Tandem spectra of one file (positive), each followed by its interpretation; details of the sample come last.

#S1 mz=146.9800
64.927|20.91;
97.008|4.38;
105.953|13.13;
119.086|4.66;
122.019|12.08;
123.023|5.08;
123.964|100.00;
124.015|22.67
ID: Reads as inorganic or metal-containing ion. A better scan would help confirm this. Observed at 273 s.

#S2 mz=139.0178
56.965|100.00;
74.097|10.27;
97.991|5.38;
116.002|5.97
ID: Reads as inorganic or metal-containing ion. Observed at 260 s.

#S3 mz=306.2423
57.006|2.61;
67.908|3.01;
76.943|2.70;
167.993|8.04;
181.101|3.42;
288.232|41.58 C19H30NO+ (loss of H2O);
289.235|6.16;
306.241|100.00 precursor
ID: The ion is C19H32NO2+. A better scan would help confirm this. Observed at 268 s.

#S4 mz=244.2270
58.066|15.95 C3H8N+;
104.071|17.61 C4H10NO2+;
226.216|20.02 C14H28NO+ (loss of H2O);
244.227|100.00 precursor
ID: C14H30NO2+; most likely C14H29NO2 as [M+H]+. No structure assigned. Observed at 264 s.

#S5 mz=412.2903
58.030|5.57;
59.050|100.00 C3H7O+;
64.093|4.96;
74.975|4.75;
87.044|34.13 C4H7O2+;
117.091|36.55 C6H13O2+;
140.164|5.97;
157.146|6.29;
175.132|6.84 C9H19O3+
ID: Tentative composition C19H42NO8+. Observed at 270 s.
Possible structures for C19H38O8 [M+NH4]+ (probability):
CC(COC(C)COC(C)COC(C)COC(C)COC(C)CO)OC=O (in silico): 10%
CC(O)COC(C)COC(C)COC(C)COC(C)COC(C)COC=O (in silico): 6%
other: 84%

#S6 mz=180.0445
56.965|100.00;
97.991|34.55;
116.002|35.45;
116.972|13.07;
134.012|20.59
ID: Likely calcium adduct ion: CaC6H10N3O+. Observed at 275 s.

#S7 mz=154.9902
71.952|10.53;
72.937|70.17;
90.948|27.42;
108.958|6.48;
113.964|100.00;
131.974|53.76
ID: Reads as inorganic or metal-containing ion. Observed at 272 s.

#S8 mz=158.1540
57.070|10.36 C4H9+;
76.933|3.17;
88.076|2.06 C4H10NO+ (loss of C5H10);
102.091|47.92 C5H12NO+ (loss of C4H8);
117.959|8.60;
135.970|2.81;
158.154|100.00 precursor
ID: C9H20NO+; most likely C9H19NO as [M+H]+. No structure assigned. A better scan would help confirm this. Observed at 274 s.

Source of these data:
Mass spectrometer: Q Exactive
Run type: blank
Method: C18 positive mode Q Exactive
Dataset: ONR Primary - Human-Plasma
